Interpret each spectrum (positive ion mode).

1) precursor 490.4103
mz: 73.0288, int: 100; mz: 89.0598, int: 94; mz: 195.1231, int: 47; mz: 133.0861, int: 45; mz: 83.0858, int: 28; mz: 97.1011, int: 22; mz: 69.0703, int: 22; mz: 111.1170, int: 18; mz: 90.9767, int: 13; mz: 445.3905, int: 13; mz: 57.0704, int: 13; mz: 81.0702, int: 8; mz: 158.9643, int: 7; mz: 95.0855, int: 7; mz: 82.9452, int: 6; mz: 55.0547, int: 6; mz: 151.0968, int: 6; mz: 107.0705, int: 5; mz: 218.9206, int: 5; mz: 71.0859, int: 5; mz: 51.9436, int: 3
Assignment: Losses from the precursor: CH3NO to 445.3905. Formula candidates: C27H56NO6+ 0.83. If right, neutral C27H52O6, [M+NH4]+. Assuming C27H56NO6+: peaks explained: 445.3905 C26H53O5+, 195.1231 C8H19O5+, 151.0968 C6H15O4+, 111.1170 C8H15+, 107.0705 C4H11O3+, 97.1011 C7H13+, 95.0855 C7H11+, 83.0858 C6H11+, 81.0702 C6H9+, 73.0288 C3H5O2+, 71.0859 C5H11+, 69.0703 C5H9+, 57.0704 C4H9+, 55.0547 C4H7+. Retention 545 s.

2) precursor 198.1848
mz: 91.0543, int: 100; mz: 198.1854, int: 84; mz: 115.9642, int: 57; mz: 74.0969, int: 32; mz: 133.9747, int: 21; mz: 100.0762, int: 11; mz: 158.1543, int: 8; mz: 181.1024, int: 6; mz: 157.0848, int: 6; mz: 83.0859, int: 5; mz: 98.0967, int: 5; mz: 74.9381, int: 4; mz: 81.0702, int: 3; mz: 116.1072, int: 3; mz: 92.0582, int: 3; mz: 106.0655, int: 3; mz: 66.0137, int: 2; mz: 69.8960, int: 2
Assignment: Tentative composition C12H24NO+. Retention 550 s.
Peak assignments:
- m/z 198.1854 C12H24NO+ (precursor)
- m/z 158.1543 C9H20NO+
- m/z 100.0762 C5H10NO+
- m/z 98.0967 C6H12N+
- m/z 91.0543 C7H7+
- m/z 83.0859 C6H11+
- m/z 74.0969 C4H12N+

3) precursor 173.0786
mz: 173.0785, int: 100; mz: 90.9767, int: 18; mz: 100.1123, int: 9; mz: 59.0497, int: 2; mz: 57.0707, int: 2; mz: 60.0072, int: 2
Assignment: Unassigned. Retention 555 s.

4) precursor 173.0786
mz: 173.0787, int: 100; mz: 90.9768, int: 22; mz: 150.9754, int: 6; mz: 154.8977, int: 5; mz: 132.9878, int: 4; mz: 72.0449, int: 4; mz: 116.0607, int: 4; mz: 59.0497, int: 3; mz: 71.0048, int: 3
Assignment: No annotation. Retention 585 s.

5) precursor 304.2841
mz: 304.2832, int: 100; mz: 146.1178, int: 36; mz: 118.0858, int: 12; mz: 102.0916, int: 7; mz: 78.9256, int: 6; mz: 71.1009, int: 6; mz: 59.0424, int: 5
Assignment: Likely formula C17H37NO3 ([M+H]+, ion C17H38NO3+). Retention 589 s.
Peak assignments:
- m/z 304.2832 C17H38NO3+ (precursor)
- m/z 146.1178 C7H16NO2+
- m/z 118.0858 C5H12NO2+
- m/z 102.0916 C5H12NO+
Ranked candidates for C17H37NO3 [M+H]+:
- 0.35 2-[3-decoxypropyl(2-hydroxyethyl)amino]ethanol, CCCCCCCCCCOCCCN(CCO)CCO
- 0.09 2-[2-hydroxyethyl-[3-(8-methylnonoxy)propyl]amino]ethanol, CC(C)CCCCCCCOCCCN(CCO)CCO
- 0.56 none of these

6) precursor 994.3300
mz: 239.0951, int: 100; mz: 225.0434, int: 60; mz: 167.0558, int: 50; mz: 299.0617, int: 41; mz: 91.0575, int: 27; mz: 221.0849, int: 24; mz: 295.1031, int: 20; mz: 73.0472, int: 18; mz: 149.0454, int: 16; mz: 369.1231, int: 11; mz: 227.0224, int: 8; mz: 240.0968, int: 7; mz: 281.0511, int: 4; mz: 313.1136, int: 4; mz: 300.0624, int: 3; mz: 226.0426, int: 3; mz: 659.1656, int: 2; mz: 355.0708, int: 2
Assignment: Reads as siloxane background ion. Retention 611 s.

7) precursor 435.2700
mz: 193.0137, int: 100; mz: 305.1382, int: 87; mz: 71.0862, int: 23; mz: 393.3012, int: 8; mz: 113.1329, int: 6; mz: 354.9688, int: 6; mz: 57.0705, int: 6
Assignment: Unassigned. Retention 612 s.

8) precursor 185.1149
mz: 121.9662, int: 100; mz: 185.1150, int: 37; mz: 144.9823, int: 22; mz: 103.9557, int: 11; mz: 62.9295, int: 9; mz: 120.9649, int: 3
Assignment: Reads as inorganic or metal-containing ion. Retention 628 s.

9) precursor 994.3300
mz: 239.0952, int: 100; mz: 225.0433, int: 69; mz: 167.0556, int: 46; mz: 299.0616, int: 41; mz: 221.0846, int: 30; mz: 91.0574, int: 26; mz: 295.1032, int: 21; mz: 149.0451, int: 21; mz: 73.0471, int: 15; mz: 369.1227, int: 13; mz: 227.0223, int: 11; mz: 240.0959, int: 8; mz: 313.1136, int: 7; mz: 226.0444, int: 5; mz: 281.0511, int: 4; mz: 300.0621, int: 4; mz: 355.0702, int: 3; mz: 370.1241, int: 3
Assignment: Reads as siloxane background ion. Retention 641 s.

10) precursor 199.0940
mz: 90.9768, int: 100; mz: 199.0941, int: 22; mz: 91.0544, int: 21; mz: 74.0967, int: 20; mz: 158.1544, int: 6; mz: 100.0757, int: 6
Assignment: Unknown. Retention 647 s.

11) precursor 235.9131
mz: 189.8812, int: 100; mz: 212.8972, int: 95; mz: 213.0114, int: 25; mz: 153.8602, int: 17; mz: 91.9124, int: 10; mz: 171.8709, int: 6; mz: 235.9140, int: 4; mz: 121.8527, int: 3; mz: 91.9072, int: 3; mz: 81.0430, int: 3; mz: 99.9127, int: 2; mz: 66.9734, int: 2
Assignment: Reads as inorganic or metal-containing ion. Retention 647 s.

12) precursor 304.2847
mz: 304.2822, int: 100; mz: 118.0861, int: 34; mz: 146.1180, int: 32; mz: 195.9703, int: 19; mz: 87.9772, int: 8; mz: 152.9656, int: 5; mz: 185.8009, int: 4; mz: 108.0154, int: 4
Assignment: No annotation. Retention 649 s.

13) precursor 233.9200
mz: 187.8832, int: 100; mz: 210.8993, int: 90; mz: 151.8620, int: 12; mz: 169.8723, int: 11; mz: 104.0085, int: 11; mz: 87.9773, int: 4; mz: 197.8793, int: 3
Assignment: Reads as inorganic or metal-containing ion. Retention 684 s.

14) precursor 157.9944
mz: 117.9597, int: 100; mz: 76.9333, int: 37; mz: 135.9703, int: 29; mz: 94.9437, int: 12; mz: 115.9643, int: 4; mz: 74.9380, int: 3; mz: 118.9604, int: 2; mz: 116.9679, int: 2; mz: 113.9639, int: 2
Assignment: Reads as inorganic or metal-containing ion. Retention 714 s.

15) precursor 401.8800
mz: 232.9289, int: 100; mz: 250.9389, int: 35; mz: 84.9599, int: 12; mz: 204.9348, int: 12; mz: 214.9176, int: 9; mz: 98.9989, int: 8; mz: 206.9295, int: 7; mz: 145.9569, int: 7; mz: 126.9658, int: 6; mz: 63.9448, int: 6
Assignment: Reads as inorganic or metal-containing ion. Retention 726 s.

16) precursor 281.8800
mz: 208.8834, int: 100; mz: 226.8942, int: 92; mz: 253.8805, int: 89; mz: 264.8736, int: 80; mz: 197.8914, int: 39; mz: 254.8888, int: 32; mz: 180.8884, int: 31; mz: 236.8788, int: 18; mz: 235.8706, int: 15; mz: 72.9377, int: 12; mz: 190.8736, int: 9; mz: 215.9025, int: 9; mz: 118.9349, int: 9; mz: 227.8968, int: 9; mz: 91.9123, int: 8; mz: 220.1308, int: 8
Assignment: Reads as inorganic or metal-containing ion. Retention 737 s.

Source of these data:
MS platform: Q Exactive
Study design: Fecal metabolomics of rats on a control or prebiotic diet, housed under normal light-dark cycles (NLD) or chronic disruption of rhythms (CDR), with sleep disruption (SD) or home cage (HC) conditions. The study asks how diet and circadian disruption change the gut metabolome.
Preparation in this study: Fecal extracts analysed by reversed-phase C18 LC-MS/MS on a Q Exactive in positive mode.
Sample: run type: standard
Project: ONR Primary - Rat - fecal
